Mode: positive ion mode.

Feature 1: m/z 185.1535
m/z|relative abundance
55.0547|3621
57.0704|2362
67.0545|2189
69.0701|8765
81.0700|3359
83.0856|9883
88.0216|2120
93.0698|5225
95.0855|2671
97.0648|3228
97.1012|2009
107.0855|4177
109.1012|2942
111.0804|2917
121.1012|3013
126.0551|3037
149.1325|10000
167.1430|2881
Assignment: [M+H]+ of C11H20O2; probably delta-Undecalactone, CCCCCCC1CCCC(=O)O1 or a near isomer. Observed at 224 s.
Fragment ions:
167.1430 C11H19O+ loss of H2O
149.1325 C11H17+ loss of 2 H2O
121.1012 C9H13+ loss of C2H8O2
111.0804 C7H11O+ loss of C4H10O
109.1012 C8H13+ loss of C3H8O2
107.0855 C8H11+ loss of C3H10O2
97.1012 C7H13+ loss of C4H8O2
97.0648 C6H9O+ loss of C5H12O
95.0855 C7H11+ loss of C4H10O2
93.0698 C7H9+ loss of C4H12O2
83.0856 C6H11+ loss of C5H10O2
81.0700 C6H9+ loss of C5H12O2
69.0701 C5H9+ loss of C6H12O2
67.0545 C5H7+ loss of C6H14O2
57.0704 C4H9+ loss of C7H12O2
55.0547 C4H7+ loss of C7H14O2
Possible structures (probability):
16% delta-Undecalactone, CCCCCCC1CCCC(=O)O1 as [M+H]+
6% 11-hydroxyundecanoic acid, O=C(O)CCCCCCCCCCO as [M+H-H2O]+
4% CCCCCCC1(C)CCC(=O)O1 as [M+H]+
74% none of these

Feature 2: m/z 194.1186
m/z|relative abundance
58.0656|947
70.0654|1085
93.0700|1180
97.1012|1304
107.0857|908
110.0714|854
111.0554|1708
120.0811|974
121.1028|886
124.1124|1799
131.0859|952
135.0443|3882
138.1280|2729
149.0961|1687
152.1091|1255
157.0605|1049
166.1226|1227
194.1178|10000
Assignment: Best ion formula, uncertain: C11H16NO2+. Observed at 156 s.
Fragment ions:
194.1178 C11H16NO2+ (precursor)
166.1226 C10H16NO+ loss of CO
149.0961 C10H13O+ loss of CH3NO
138.1280 C9H16N+ loss of C2O2
135.0443 C8H7O2+ loss of C3H9N
131.0859 C10H11+ loss of CH5NO2
124.1124 C8H14N+ loss of C3H2O2
120.0811 C8H10N+ loss of C3H6O2
107.0857 C8H11+ loss of C3H5NO2
97.1012 C7H13+ loss of C4H3NO2
93.0700 C7H9+ loss of C4H7NO2
70.0654 C4H8N+ loss of C7H8O2
58.0656 C3H8N+ loss of C8H8O2

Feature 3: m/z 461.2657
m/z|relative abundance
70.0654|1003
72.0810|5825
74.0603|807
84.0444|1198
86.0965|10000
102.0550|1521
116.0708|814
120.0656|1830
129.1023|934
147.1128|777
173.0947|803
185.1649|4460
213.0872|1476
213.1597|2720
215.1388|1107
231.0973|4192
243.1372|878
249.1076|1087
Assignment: Low-mass fragments fit 120.0656 C4H10NO3+, 116.0708 C5H10NO2+, 102.0550 C4H8NO2+, 86.0965 C5H12N+, 84.0444 C4H6NO+, 74.0603 C3H8NO+, 72.0810 C4H10N+, 70.0654 C4H8N+. Formula candidates: C25H37N2O6+ (93% of fragment height). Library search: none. Observed at 83 s.

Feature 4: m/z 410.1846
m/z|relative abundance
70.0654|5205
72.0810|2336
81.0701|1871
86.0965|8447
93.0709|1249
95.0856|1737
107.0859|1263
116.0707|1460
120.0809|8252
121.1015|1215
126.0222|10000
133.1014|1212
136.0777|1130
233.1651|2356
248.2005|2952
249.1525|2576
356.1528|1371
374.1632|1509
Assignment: Neutral losses: 2 H2O to 374.1632, 3 H2O to 356.1528. Low-mass fragments fit 133.1014 C10H13+, 121.1015 C9H13+, 120.0809 C8H10N+, 116.0707 C5H10NO2+, 107.0859 C8H11+, 95.0856 C7H11+, 93.0709 C7H9+, 86.0965 C5H12N+, 81.0701 C6H9+, 72.0810 C4H10N+, 70.0654 C4H8N+. No formula scored well. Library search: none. Observed at 172 s.

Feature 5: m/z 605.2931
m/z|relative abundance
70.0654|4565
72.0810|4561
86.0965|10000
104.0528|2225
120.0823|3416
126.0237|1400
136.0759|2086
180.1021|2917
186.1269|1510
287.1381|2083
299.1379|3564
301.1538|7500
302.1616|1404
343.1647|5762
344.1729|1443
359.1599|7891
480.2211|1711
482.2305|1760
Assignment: Low-mass fragments fit 86.0965 C5H12N+, 72.0810 C4H10N+, 70.0654 C4H8N+. No formula scored well. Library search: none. Observed at 197 s.

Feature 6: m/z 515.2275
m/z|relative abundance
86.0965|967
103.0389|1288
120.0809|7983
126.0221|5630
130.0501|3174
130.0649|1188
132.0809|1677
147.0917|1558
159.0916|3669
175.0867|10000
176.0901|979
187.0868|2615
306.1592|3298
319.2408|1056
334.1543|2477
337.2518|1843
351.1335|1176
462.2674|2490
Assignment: [M+H]+ of C29H30N4O5; probably NC(Cc1ccccc1)C(=O)NC(Cc1c[nH]c2ccccc12)C(=O)NC(Cc1ccc(O)cc1)C(=O)O or a near isomer. Observed at 198 s.
Fragment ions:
351.1335 C20H19N2O4+ loss of C9H12N2O
334.1543 C20H20N3O2+ loss of C9H11NO3
306.1592 C19H20N3O+
187.0868 C11H11N2O+
175.0867 C10H11N2O+
159.0916 C10H11N2+
147.0917 C9H11N2+
132.0809 C9H10N+
130.0649 C9H8N+
130.0501 C5H8NO3+
120.0809 C8H10N+
103.0389 C4H7O3+
86.0965 C5H12N+
Possible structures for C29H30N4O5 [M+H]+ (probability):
75% NC(Cc1ccccc1)C(=O)NC(Cc1c[nH]c2ccccc12)C(=O)NC(Cc1ccc(O)cc1)C(=O)O
25% none of these

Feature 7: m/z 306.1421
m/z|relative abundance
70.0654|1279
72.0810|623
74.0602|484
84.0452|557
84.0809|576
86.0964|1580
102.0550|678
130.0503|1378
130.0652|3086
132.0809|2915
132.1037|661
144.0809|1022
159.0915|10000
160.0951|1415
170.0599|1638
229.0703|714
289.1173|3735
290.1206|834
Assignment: Ion C15H20N3O4+, likely [M+H]+ of C15H19N3O4; structure open. Observed at 53 s.
Fragment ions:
289.1173 C15H17N2O4+ loss of NH3
170.0599 C11H8NO+ loss of C4H12N2O3
159.0915 C10H11N2+ loss of C5H9NO4
144.0809 C10H10N+ loss of C5H10N2O4
132.0809 C9H10N+ loss of C6H10N2O4
130.0652 C9H8N+ loss of C6H12N2O4
130.0503 C5H8NO3+ loss of C10H12N2O
102.0550 C4H8NO2+
86.0964 C5H12N+
84.0809 C5H10N+
84.0452 C4H6NO+
74.0602 C3H8NO+
72.0810 C4H10N+
70.0654 C4H8N+

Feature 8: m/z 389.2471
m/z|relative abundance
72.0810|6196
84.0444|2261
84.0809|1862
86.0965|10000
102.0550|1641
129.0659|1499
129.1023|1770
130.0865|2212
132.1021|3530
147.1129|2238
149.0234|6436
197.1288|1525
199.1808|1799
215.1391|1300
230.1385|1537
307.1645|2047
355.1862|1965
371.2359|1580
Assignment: Neutral losses: H2O to 371.2359. Formula candidates: C19H37N2O4S+ (91% of fragment height). If right, neutral C19H36N2O4S, [M+H]+. Under C19H37N2O4S+: peaks explained: 371.2359 C19H35N2O3S+, 230.1385 C11H20NO4+, 215.1391 C10H19N2O3+, 199.1808 C11H23N2O+, 197.1288 C10H17N2O2+, 149.0234 C8H5O3+, 147.1129 C6H15N2O2+, 132.1021 C6H14NO2+, 130.0865 C6H12NO2+, 129.1023 C6H13N2O+, 129.0659 C5H9N2O2+, 102.0550 C4H8NO2+, 86.0965 C5H12N+, 84.0809 C5H10N+, 84.0444 C4H6NO+, 72.0810 C4H10N+. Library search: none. Observed at 75 s.

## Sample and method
Organism or sample type: Mus musculus
Acquired on: Q-Exactive
Preparation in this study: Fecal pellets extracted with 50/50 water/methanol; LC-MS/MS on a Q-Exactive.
Run details: genotype: LDLR knockout; extract: 50/50 water/methanol; treatment: room air control; cage: 11; dose: 4 weeks; material: feces; time: collection 4; medium: high-fat diet; latitude and longitude as deposited: 32.84 N, 117.26 W; setting: On counter
Study: Mouse Fecal Metabolites
